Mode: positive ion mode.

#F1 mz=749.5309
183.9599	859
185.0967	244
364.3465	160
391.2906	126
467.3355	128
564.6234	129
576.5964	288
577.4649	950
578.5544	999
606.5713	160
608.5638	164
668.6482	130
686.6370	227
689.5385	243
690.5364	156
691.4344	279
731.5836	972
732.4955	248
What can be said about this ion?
Tentative composition C40H78O10P+. Another ion of the same compound would help confirm this. Elutes at 2817 s.

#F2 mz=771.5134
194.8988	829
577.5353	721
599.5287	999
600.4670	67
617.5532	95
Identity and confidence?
Tentative composition C42H76O10P+. Elutes at 2820 s.
Peak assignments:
- m/z 577.5353 C41H69O+
- m/z 617.5532 C40H73O4+

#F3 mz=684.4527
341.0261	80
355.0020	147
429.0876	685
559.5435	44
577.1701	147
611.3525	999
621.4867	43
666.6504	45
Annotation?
Likely siloxane background ion. A better scan would help confirm this. Elutes at 2824 s.

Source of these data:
Species: Mus musculus
Mass spectrometer: LTQ Orbitrap Velos
Study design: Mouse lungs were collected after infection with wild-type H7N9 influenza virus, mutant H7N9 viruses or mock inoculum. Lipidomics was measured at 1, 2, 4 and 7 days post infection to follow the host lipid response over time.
Sample metadata: time: 1 days; material: lung; method: lipidomics LC-MS/MS positive mode, LTQ Orbitrap Velos
Data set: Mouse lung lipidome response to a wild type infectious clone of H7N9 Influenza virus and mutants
Tags: omics, lipidomics, H7N9
